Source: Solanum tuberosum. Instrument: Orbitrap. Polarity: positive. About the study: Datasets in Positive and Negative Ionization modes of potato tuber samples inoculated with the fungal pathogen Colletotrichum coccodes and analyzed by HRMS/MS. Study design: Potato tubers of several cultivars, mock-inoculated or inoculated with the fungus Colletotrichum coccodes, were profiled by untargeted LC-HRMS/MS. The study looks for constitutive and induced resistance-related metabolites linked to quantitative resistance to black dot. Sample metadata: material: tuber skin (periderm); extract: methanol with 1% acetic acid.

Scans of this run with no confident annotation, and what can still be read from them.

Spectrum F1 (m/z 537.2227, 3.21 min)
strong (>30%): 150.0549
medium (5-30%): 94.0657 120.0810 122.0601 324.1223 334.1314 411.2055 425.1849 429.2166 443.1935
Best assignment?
Small ions: 122.0601 C7H8NO+, 120.0810 C8H10N+, 94.0657 C6H8N+. Candidate ion formulas, none certain: C29H33N2O8+ (score 0.33, explains 90%). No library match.

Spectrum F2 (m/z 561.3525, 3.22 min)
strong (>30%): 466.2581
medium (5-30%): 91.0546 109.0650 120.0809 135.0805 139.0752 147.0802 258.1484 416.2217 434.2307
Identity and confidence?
Ion C31H49N2O7+, likely [M+NH4]+ of C31H45NO7; structure open.
Assigned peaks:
- m/z 91.0546 C7H7+
- m/z 109.0650 C7H9O+
- m/z 120.0809 C8H10N+
- m/z 135.0805 C9H11O+
- m/z 139.0752 C8H11O2+
- m/z 147.0802 C10H11O+
- m/z 258.1484 C16H20NO2+
- m/z 434.2307 C24H34O7+•
- m/z 466.2581 C28H36NO5+ loss of C3H13NO2

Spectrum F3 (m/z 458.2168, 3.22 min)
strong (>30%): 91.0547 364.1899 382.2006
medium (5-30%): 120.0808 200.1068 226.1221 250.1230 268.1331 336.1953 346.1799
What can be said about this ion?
Ion C25H32NO7+, likely [M+H]+ of C25H31NO7; structure open.
Assigned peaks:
- m/z 91.0547 C7H7+
- m/z 120.0808 C8H10N+
- m/z 200.1068 C13H14NO+
- m/z 250.1230 C17H16NO+
- m/z 268.1331 C17H18NO2+ loss of C8H14O5
- m/z 336.1953 C22H26NO2+ loss of C3H6O5
- m/z 346.1799 C23H24NO2+ loss of C2H8O5
- m/z 364.1899 C20H28O6+•
- m/z 382.2006 C23H28NO4+ loss of C2H4O3

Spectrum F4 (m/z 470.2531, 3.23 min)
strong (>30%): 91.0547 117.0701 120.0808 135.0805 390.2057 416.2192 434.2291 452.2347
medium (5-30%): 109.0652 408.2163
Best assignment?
Ion C27H36NO6+, likely [M+H]+ of C27H35NO6; structure open.
Assigned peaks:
- m/z 91.0547 C7H7+
- m/z 109.0652 C7H9O+
- m/z 117.0701 C9H9+
- m/z 120.0808 C8H10N+
- m/z 135.0805 C9H11O+
- m/z 390.2057 C25H28NO3+ loss of C2H8O3
- m/z 408.2163 C25H30NO4+ loss of C2H6O2
- m/z 416.2192 C24H32O6+•
Ranked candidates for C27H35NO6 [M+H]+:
- CC(CC=CC1C2OC2(C)C(C)C2C(Cc3ccccc3)NC(=O)C12O)C(=O)C(C)(O)CC=O (in silico) 0.12
- none of these 0.88

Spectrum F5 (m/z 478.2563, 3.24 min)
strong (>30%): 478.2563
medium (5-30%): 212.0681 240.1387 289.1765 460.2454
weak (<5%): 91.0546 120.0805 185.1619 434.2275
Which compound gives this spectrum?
Small ions: 120.0805 C8H10N+, 91.0546 C7H7+. Formula: undetermined. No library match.

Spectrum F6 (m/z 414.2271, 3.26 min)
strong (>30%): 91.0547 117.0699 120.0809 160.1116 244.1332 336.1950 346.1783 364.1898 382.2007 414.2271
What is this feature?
Ion C24H32NO5+, likely [M+H]+ of C24H31NO5; structure open.
Assigned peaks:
- m/z 91.0547 C7H7+
- m/z 117.0699 C9H9+
- m/z 120.0809 C8H10N+
- m/z 160.1116 C11H14N+
- m/z 244.1332 C15H18NO2+ loss of C9H14O3
- m/z 336.1950 C19H28O5+•
- m/z 346.1783 C20H26O5+•
- m/z 382.2007 C23H28NO4+ loss of CH4O
- m/z 414.2271 C24H32NO5+ precursor

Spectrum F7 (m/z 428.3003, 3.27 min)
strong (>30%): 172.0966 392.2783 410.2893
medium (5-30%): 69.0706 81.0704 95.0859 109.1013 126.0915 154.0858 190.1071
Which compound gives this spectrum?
The ion is C23H42NO6+.
Assigned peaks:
- m/z 69.0706 C5H9+
- m/z 81.0704 C6H9+
- m/z 95.0859 C7H11+
- m/z 109.1013 C8H13+
- m/z 126.0915 C7H12NO+
- m/z 154.0858 C8H12NO2+
- m/z 172.0966 C8H14NO3+
- m/z 190.1071 C8H16NO4+

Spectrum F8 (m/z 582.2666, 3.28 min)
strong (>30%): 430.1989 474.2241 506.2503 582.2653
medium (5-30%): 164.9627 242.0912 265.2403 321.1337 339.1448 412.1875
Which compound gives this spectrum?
Candidate ion formulas, none certain: C30H41NNaO9+ (score 0.36, explains 95%). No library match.

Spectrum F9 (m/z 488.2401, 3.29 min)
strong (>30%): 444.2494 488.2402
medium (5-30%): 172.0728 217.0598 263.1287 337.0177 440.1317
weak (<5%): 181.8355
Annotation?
The ion is C28H35NNaO5+. Another ion of the same compound would help confirm this.

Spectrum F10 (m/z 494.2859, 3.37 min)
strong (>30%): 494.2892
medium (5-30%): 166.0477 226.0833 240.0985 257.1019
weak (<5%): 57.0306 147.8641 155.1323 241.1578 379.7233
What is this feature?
Candidate ion formulas, none certain: C25H40N3O7+ (score 0.13, explains 62%). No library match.

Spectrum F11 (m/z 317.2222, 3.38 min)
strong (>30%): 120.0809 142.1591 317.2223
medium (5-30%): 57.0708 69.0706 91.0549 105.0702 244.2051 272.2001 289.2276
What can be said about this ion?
[M+H]+ of C19H28N2O2; a weak lead is 3-benzyl-6-octylpiperazine-2,5-dione, CCCCCCCCC1NC(=O)C(Cc2ccccc2)NC1=O or something close to it. Class: Carboxylic acids and derivatives.
Assigned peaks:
- m/z 57.0708 C4H9+
- m/z 69.0706 C5H9+
- m/z 91.0549 C7H7+
- m/z 105.0702 C8H9+
- m/z 120.0809 C8H10N+ loss of C11H19NO2
- m/z 142.1591 C9H20N+ loss of C10H9NO2
- m/z 289.2276 C18H29N2O+ loss of CO
- m/z 317.2223 C19H29N2O2+ precursor
Ranked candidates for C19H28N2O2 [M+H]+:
- 3-benzyl-6-octylpiperazine-2,5-dione, CCCCCCCCC1NC(=O)C(Cc2ccccc2)NC1=O 0.52
- none of these 0.48

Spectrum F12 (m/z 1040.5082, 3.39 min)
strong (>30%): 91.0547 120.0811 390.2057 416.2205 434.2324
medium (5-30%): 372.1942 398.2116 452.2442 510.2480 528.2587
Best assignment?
Small ions: 120.0811 C8H10N+, 91.0547 C7H7+. Formula: undetermined. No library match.

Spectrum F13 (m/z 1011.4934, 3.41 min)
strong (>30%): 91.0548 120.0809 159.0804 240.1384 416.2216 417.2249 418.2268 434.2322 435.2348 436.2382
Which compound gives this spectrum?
Small ions: 120.0809 C8H10N+, 91.0548 C7H7+. Formula: undetermined. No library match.

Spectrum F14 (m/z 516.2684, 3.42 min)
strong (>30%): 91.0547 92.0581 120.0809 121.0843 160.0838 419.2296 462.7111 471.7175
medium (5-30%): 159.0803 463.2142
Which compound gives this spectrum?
Small ions: 120.0809 C8H10N+, 91.0547 C7H7+. Formula: undetermined. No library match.

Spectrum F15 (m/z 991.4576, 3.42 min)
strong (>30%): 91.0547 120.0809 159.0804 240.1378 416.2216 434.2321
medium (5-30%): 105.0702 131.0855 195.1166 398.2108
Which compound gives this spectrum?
[2M+H]+ of C28H33NO7; probably Cytochalasine, CC1CC=CC2C3OC3(C)C(C)C3C(Cc4ccccc4)NC(=O)C23OC(=O)OC=CC(C)(O)C1=O or a near isomer. Another ion of the same compound would help confirm this.
Assigned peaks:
- m/z 91.0547 C7H7+
- m/z 105.0702 C8H9+
- m/z 120.0809 C8H10N+
- m/z 131.0855 C10H11+
- m/z 159.0804 C11H11O+
- m/z 195.1166 C15H15+
- m/z 240.1378 C16H18NO+
- m/z 398.2108 C27H28NO2+
- m/z 416.2216 C27H30NO3+
- m/z 434.2321 C27H32NO4+

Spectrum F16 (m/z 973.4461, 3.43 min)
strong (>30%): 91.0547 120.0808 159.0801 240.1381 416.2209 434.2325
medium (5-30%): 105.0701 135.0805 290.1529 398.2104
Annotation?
Small ions: 120.0808 C8H10N+, 105.0701 C8H9+, 91.0547 C7H7+. Formula: undetermined. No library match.

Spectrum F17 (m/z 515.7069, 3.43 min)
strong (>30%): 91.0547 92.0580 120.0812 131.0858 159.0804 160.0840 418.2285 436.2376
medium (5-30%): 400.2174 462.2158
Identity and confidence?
Small ions: 131.0858 C10H11+, 120.0812 C8H10N+, 91.0547 C7H7+. Formula: undetermined. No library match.

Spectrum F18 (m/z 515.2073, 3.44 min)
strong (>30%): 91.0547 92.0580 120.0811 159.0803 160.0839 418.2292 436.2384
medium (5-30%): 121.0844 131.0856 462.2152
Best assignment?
Small ions: 131.0856 C10H11+, 120.0811 C8H10N+, 91.0547 C7H7+. Formula: undetermined. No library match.

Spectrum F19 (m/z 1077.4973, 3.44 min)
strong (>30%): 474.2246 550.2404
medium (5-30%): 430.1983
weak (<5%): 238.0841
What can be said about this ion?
Best ion formula, uncertain: C58H74N2NaO16+. Another ion of the same compound would help confirm this. Some main peaks are unassigned, so the spectrum may be mixed.

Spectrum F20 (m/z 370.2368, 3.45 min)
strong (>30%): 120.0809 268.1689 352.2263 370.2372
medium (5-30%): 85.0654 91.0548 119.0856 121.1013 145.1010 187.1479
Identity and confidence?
Best ion formula, uncertain: C23H32NO3+.
Assigned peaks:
- m/z 85.0654 C5H9O+
- m/z 91.0548 C7H7+
- m/z 119.0856 C9H11+
- m/z 120.0809 C8H10N+
- m/z 121.1013 C9H13+
- m/z 145.1010 C11H13+
- m/z 187.1479 C14H19+ loss of C9H13NO3
- m/z 370.2372 C23H32NO3+ precursor

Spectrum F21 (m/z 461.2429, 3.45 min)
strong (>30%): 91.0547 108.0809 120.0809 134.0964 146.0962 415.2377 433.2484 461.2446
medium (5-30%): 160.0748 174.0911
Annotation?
Precursor loses CO to 433.2484, CH2O2 to 415.2377. Small ions: 146.0962 C10H12N+, 134.0964 C9H12N+, 120.0809 C8H10N+, 108.0809 C7H10N+, 91.0547 C7H7+. Candidate ion formulas, none certain: C20H37N4O6S+ (score 0.31, explains 96%). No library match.

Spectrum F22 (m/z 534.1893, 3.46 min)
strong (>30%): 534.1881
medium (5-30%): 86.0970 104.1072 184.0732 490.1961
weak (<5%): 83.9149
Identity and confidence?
Small ions: 104.1072 C5H14NO+, 86.0970 C5H12N+. Formula: undetermined. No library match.

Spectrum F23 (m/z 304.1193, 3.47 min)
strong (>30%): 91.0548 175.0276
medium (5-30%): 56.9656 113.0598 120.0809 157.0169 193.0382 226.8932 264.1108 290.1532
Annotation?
Small ions: 120.0809 C8H10N+, 113.0598 C6H9O2+, 91.0548 C7H7+. Formula: undetermined. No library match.

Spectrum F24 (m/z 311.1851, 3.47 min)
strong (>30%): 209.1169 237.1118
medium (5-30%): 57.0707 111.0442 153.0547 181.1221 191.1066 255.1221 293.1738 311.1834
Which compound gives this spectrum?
Ion C17H27O5+, likely [M+H]+ of C17H26O5; structure open.
Assigned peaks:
- m/z 57.0707 C4H9+
- m/z 111.0442 C6H7O2+
- m/z 153.0547 C8H9O3+ loss of C9H18O2
- m/z 181.1221 C11H17O2+ loss of C6H10O3
- m/z 191.1066 C12H15O2+ loss of C5H12O3
- m/z 209.1169 C12H17O3+ loss of C5H10O2
- m/z 237.1118 C13H17O4+ loss of C4H10O
- m/z 311.1834 C17H27O5+ precursor

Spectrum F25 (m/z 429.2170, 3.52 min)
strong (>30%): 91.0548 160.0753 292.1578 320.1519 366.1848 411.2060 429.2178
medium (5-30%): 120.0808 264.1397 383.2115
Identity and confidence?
Ion C27H29N2O3+, likely [M+H]+ of C27H28N2O3; structure open.
Assigned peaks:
- m/z 91.0548 C7H7+
- m/z 120.0808 C8H10N+
- m/z 160.0753 C10H10NO+
- m/z 264.1397 C18H18NO+ loss of C9H11NO2
- m/z 292.1578 C19H20N2O+•
- m/z 320.1519 C20H20N2O2+•
- m/z 366.1848 C26H24NO+ loss of CH5NO2
- m/z 383.2115 C26H27N2O+ loss of CH2O2
- m/z 411.2060 C27H27N2O2+ loss of H2O
- m/z 429.2178 C27H29N2O3+ precursor

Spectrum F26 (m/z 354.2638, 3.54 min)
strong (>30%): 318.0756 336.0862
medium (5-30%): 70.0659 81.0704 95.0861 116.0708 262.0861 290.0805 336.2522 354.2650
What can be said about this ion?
Ion C20H36NO4+, likely [M+H]+ of C20H35NO4; structure open. Some main peaks are unassigned, so the spectrum may be mixed.

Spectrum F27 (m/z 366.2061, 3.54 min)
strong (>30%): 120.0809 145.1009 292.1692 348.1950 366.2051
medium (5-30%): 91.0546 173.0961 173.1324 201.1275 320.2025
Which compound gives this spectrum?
The ion is C23H28NO3+.
Assigned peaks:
- m/z 91.0546 C7H7+
- m/z 120.0809 C8H10N+
- m/z 145.1009 C11H13+
- m/z 173.0961 C12H13O+ loss of C11H15NO2
- m/z 173.1324 C13H17+ loss of C10H11NO3
- m/z 201.1275 C14H17O+ loss of C9H11NO2
- m/z 292.1692 C20H22NO+ loss of C3H6O2
- m/z 320.2025 C22H26NO+ loss of CH2O2
- m/z 366.2051 C23H28NO3+ precursor

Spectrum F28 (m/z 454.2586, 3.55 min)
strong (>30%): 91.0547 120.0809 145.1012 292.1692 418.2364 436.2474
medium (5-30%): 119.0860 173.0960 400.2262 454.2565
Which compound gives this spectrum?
The ion is C27H36NO5+.
Assigned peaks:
- m/z 91.0547 C7H7+
- m/z 119.0860 C9H11+
- m/z 120.0809 C8H10N+
- m/z 145.1012 C11H13+
- m/z 173.0960 C12H13O+
- m/z 292.1692 C20H22NO+ loss of C7H14O4
- m/z 400.2262 C24H32O5+•
- m/z 436.2474 C27H34NO4+ loss of H2O
- m/z 454.2565 C27H36NO5+ precursor

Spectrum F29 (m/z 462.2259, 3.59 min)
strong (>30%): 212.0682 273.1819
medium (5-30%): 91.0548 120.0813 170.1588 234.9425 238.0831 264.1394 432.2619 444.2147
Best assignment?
Small ions: 120.0813 C8H10N+, 91.0548 C7H7+. Formula: undetermined. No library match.

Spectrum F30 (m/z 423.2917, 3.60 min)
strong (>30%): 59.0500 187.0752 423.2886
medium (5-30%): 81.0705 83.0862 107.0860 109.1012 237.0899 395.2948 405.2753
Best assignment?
Small ions: 109.1012 C8H13+, 107.0860 C8H11+, 83.0862 C6H11+, 81.0705 C6H9+. Formula: undetermined. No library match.

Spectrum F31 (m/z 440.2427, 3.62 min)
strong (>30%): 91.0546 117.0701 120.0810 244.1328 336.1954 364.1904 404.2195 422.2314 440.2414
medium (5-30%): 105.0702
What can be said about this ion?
Small ions: 120.0810 C8H10N+, 117.0701 C9H9+, 105.0702 C8H9+, 91.0546 C7H7+. Formula: undetermined. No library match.

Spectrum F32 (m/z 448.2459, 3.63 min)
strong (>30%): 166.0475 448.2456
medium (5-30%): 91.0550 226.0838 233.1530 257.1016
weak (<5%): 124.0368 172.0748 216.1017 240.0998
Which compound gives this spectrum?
Small ions: 91.0550 C7H7+. Formula: undetermined. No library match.

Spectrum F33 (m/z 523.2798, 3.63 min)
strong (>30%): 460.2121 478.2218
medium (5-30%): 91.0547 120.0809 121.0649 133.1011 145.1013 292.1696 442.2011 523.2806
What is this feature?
Candidate ion formulas, none certain: C30H39N2O6+ (score 0.63, explains 100%). Under C30H39N2O6+: assigned ions: 478.2218 C28H32NO6+, 460.2121 C28H30NO5+, 442.2011 C28H28NO4+, 292.1696 C20H22NO+, 145.1013 C11H13+, 133.1011 C10H13+, 121.0649 C8H9O+, 120.0809 C8H10N+, 91.0547 C7H7+. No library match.

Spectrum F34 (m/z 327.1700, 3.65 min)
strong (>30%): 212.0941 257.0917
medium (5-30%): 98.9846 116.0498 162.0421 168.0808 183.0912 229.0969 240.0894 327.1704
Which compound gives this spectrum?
Ion C19H23N2O3+, likely [M+H]+ of C19H22N2O3; structure open.
Assigned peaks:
- m/z 116.0498 C8H6N+
- m/z 168.0808 C12H10N+ loss of C7H13NO3
- m/z 183.0912 C12H11N2+ loss of C7H12O3
- m/z 212.0941 C13H12N2O+•
- m/z 229.0969 C13H13N2O2+ loss of C6H10O
- m/z 240.0894 C14H12N2O2+•
- m/z 257.0917 C14H13N2O3+ loss of C5H10
- m/z 327.1704 C19H23N2O3+ precursor
